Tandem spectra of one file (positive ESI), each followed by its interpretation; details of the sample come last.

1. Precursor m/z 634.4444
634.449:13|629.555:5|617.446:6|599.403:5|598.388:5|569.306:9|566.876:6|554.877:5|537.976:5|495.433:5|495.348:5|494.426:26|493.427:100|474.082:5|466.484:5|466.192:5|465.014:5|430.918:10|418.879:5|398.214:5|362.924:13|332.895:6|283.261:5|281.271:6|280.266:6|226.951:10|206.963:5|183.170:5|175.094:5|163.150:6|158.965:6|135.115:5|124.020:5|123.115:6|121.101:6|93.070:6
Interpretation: Tentative composition C33H65NO8P+. Class: Glycerophospholipids. Retention 587 s.
Annotated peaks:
- 634.449 = precursor
- 493.427 = C31H57O4+ loss of C2H8NO4P
- 121.101 = C9H13+
- 93.070 = C7H9+

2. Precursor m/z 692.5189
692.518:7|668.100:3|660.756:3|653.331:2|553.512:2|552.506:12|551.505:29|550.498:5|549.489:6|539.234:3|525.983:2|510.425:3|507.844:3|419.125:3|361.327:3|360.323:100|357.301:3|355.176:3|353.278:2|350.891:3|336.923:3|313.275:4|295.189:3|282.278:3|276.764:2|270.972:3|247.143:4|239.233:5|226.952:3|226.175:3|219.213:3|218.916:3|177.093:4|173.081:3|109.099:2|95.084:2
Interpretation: Tentative composition C37H75NO8P+. Class: Glycerophospholipids. Retention 610 s.
Annotated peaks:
- 692.518 = precursor
- 551.505 = C35H67O4+ loss of C2H8NO4P
- 550.498 = C31H69NO4P+ loss of C6H6O4
- 549.489 = C35H65O4+ loss of C2H10NO4P
- 313.275 = C19H37O3+

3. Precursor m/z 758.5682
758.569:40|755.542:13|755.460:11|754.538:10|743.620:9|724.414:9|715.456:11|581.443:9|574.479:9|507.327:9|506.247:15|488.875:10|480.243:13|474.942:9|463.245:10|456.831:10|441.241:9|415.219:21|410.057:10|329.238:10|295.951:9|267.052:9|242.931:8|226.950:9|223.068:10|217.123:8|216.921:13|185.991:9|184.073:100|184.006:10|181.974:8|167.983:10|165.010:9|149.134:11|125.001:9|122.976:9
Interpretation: Likely the lipid PC 34:2 (C42H80NO8P, [M+H]+). Retention 637 s.

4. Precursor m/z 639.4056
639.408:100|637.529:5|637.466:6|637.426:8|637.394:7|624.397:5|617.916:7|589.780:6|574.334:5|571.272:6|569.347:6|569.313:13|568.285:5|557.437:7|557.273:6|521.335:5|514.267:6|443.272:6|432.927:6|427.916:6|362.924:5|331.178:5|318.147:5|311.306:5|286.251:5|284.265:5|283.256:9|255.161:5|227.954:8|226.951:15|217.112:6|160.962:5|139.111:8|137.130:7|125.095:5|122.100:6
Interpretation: Tentative composition C33H60NaO10+. A better scan would help confirm this. Retention 671 s.

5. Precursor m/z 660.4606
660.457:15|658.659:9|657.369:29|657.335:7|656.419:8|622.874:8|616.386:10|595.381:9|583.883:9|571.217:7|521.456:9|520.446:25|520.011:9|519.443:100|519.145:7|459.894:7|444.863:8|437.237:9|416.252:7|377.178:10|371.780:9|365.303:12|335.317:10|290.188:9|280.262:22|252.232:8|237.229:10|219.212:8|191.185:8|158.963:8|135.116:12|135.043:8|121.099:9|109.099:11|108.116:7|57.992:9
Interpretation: Ion C35H67NO8P+, likely [M+H]+ of C35H66NO8P; structure open. Class: Glycerophospholipids. Retention 599 s.
Annotated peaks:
- 660.457 = precursor
- 521.456 = C33H61O4+ loss of C2H6NO4P
- 519.443 = C33H59O4+ loss of C2H8NO4P
- 290.188 = C14H29NO3P+
- 252.232 = C16H30NO+
- 135.116 = C10H15+
- 135.043 = C8H7O2+
- 57.992 = CNO2+

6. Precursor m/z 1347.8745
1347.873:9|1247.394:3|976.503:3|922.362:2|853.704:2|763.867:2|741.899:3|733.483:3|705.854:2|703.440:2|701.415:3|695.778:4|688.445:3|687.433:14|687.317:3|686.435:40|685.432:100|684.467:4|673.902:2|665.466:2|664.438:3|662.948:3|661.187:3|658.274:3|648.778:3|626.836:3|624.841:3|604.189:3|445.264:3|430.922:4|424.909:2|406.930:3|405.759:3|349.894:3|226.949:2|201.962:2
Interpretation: Tentative composition C84H126NaO8P2+. Another ion of the same compound would help confirm this. Much of the strong signal is not assigned to this ion. Retention 708 s.

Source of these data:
Sample origin: Pseudomonas
Instrument: maXis
Preparation in this study: Bacterial cultures extracted with ethyl acetate or methanol; LC-MS on a maXis qTOF.
Extract: methanol
Data set: Pseudomonas Isolates HumanLung CF
MassIVE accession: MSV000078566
